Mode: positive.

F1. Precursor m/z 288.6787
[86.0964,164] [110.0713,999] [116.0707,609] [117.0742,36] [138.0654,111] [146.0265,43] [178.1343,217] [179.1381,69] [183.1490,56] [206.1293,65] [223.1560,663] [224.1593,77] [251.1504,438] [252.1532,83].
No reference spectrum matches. No confident formula. Low-mass fragments fit 86.0964 C5H12N+. Possible markers: 86.0964 (leucine or isoleucine immonium). It comes off at 150 s.

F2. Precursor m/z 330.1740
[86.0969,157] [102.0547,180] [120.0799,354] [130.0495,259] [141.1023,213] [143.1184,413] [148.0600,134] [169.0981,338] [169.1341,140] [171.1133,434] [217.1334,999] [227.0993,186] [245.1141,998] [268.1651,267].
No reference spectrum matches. No confident formula. Low-mass fragments fit 143.1184 C7H15N2O+, 130.0495 C5H8NO3+, 120.0799 C8H10N+, 102.0547 C4H8NO2+, 86.0969 C5H12N+. Possible markers: 120.0799 (phenylalanine immonium), 86.0969 (leucine or isoleucine immonium). It comes off at 153 s.

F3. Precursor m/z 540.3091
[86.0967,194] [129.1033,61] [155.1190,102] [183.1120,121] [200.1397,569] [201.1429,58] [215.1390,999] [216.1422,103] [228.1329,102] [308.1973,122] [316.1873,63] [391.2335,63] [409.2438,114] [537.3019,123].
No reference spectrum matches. Tentative formulas, best first: C27H46N3O6S+ (83% of fragment height). Low-mass fragments fit 86.0967 C5H12N+. Possible markers: 86.0967 (leucine or isoleucine immonium). It comes off at 157 s.

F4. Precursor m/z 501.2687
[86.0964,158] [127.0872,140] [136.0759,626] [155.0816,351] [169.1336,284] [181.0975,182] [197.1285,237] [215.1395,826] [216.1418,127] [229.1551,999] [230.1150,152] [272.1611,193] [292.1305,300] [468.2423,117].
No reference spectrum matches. No confident formula. Low-mass fragments fit 136.0759 C8H10NO+, 127.0872 C6H11N2O+, 86.0964 C5H12N+. Possible markers: 136.0759 (tyrosine immonium), 86.0964 (leucine or isoleucine immonium). It comes off at 162 s.

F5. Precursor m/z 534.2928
[84.0796,325] [86.0597,395] [C4H8NO+] [86.0981,375] [110.0707,347] [C5H8N3+] [129.1015,365] [C6H13N2O+] [143.1178,281] [C7H15N2O+] [166.0874,408] [171.1131,999] [C8H15N2O2+] [183.1498,301] [C10H19N2O+] [199.1089,658] [217.1326,329] [C13H17N2O+] [229.1526,364] [267.1339,543] [C13H19N2O4+] [364.1847,433].
Tentative composition C26H40N5O7+. (p = 0.55). It comes off at 162 s.

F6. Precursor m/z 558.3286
[98.0602,25] [126.0554,65] [C6H8NO2+] [166.0865,23] [167.1187,22] [171.1490,89] [C9H19N2O+] [195.1132,52] [C10H15N2O2+] [199.1448,53] [C10H19N2O2+] [263.1391,999] [C14H19N2O3+] [264.1421,139] [265.1440,24] [360.1915,933] [C19H26N3O4+ (C10H18N2O2 lost)] [361.1957,231].
[M+H]+ of C29H43N5O6; probably CC(C)C(N)C(=O)NC(C(=O)N1CCCC1C(=O)N1CCCC1C(=O)NC(Cc1ccccc1)C(=O)O)C(C)C or a near isomer. Class: Polypeptides. (p = 0.78). It comes off at 162 s.
Candidates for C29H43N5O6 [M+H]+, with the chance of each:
- CC(C)C(N)C(=O)NC(C(=O)N1CCCC1C(=O)N1CCCC1C(=O)NC(Cc1ccccc1)C(=O)O)C(C)C 0.78
- other 0.22

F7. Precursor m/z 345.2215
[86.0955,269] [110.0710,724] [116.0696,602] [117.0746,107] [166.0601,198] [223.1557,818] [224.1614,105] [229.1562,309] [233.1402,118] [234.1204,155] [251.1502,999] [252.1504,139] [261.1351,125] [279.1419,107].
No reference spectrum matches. No confident formula. Low-mass fragments fit 110.0710 C5H8N3+, 86.0955 C5H12N+. Possible markers: 110.0710 (histidine immonium), 86.0955 (leucine or isoleucine immonium). It comes off at 163 s.

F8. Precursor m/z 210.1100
[86.0952,63] [98.0597,282] [C5H8NO+ (C4H9NaO2 lost)] [103.0556,221] [114.0504,60] [114.0917,188] [C6H12NO+ (C3H5NaO2 lost)] [120.0804,999] [C8H10N+ (CH7NaO3 lost)] [121.0815,198] [137.0717,107] [138.1285,150] [154.0789,82] [155.1494,60] [163.1252,93] [190.0191,79] [210.1085,63] [C9H17NNaO3+ precursor].
C9H17NNaO3+; most likely C9H17NO3 as [M+Na]+. No structure assigned. This ion alone may not settle the call. (p = 0.74). It comes off at 166 s.

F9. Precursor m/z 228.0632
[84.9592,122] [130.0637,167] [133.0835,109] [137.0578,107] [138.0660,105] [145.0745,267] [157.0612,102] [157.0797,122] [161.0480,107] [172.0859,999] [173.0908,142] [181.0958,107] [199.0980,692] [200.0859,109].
The ion is C11H11NNaO3+. This ion alone may not settle the call. It comes off at 169 s.

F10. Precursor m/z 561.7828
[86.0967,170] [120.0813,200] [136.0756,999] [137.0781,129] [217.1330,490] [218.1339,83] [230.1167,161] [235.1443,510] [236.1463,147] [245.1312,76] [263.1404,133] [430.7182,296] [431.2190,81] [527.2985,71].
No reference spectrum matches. No confident formula. Low-mass fragments fit 120.0813 C8H10N+, 86.0967 C5H12N+. Possible markers: 120.0813 (phenylalanine immonium), 86.0967 (leucine or isoleucine immonium). It comes off at 174 s.

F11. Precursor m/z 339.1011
[100.0218,499] [C4H6NS+] [104.9974,123] [106.0009,62] [116.0754,60] [120.0811,83] [C8H10N+] [141.1038,66] [146.0267,999] [C5H8NO2S+ (C10H11NO3 lost)] [166.0837,76] [183.1823,64] [210.0955,53] [C11H16NOS+ (C4H3NO4 lost)] [214.9978,68] [216.0399,88] [251.1062,53] [305.1350,73].
Tentative composition C15H19N2O5S+. (p = 0.55). It comes off at 175 s.

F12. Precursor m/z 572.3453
[86.0979,124] [98.0614,99] [110.0728,108] [116.0717,123] [120.0811,410] [C8H10N+] [169.1321,407] [187.1087,301] [C8H15N2O3+] [197.1300,342] [217.1319,239] [229.1587,97] [C16H21O+] [342.1859,104] [376.2229,255] [C20H30N3O4+ (C10H16N2O2 lost)] [473.2773,999] [C25H37N4O5+ (C5H9NO lost)] [474.2816,364].
Tentatively CC(C)CC(NC(=O)C(Cc1ccccc1)NC(=O)C1CCCN1C(=O)C1CCCN1C(=O)C(N)C(C)C)C(=O)O or a related isomer (C30H45N5O6, [M+H]+). (p = 0.51). It comes off at 177 s.
Candidates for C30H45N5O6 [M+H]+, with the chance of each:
- CC(C)CC(NC(=O)C(Cc1ccccc1)NC(=O)C1CCCN1C(=O)C1CCCN1C(=O)C(N)C(C)C)C(=O)O 0.18
- CCC(C)C(NC(=O)C(Cc1ccccc1)NC(=O)C1CCCN1C(=O)C1CCCN1C(=O)C(N)C(C)C)C(=O)O (in silico) 0.03
- other 0.79

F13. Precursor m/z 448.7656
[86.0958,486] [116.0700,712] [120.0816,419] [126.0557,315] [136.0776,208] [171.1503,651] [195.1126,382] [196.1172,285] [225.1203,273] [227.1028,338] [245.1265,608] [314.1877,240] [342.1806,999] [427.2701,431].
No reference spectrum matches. No confident formula. Low-mass fragments fit 126.0557 C6H8NO2+, 120.0816 C8H10N+, 116.0700 C5H10NO2+, 86.0958 C5H12N+. Possible markers: 120.0816 (phenylalanine immonium), 86.0958 (leucine or isoleucine immonium). It comes off at 178 s.

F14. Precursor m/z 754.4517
[86.0959,66] [C5H12N+] [102.0588,71] [120.0807,70] [C8H10N+] [169.1336,196] [C9H17N2O+] [171.0757,84] [C7H11N2O3+] [197.1283,272] [C10H17N2O2+] [198.1343,83] [263.1402,181] [C14H19N2O3+] [296.1967,203] [C15H26N3O3+] [360.1927,999] [361.1949,180] [367.2708,103] [395.2654,89] [492.3109,92].
C39H60N7O8+; most likely C39H59N7O8 as [M+H]+. No structure assigned. Class: Polypeptides. (p = 0.87). It comes off at 181 s.
Candidates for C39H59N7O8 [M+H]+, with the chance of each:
- CC(C)C(N)C(=O)N1CCCC1C(=O)NC(C(=O)NC(C(=O)N1CCCC1C(=O)N1CCCC1C(=O)NC(Cc1ccccc1)C(=O)O)C(C)C)C(C)C (in silico) 0.19
- CC(C)C(NC(=O)C1CCCN1)C(=O)NC(C(=O)NC(C(=O)N1CCCC1C(=O)N1CCCC1C(=O)NC(Cc1ccccc1)C(=O)O)C(C)C)C(C)C (in silico) 0.03
- other 0.78

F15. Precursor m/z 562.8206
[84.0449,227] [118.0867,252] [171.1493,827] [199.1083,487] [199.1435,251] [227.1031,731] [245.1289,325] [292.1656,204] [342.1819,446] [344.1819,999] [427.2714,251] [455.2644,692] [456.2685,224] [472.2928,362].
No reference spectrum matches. No confident formula. Low-mass fragments fit 118.0867 C5H12NO2+, 84.0449 C4H6NO+. Possible markers: 84.0449 (glutamate or glutamine fragment). It comes off at 183 s.

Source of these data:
Sample origin: Fusobacterium ulcerans
Mass spectrometer: maXis
Material: bacterial culture
Medium: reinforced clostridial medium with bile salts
Extract: methanol
Method: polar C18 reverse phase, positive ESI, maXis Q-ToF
Strain: Fusobacterium ulcerans, 12_1B
Time: 72 h anaerobic incubation
Study: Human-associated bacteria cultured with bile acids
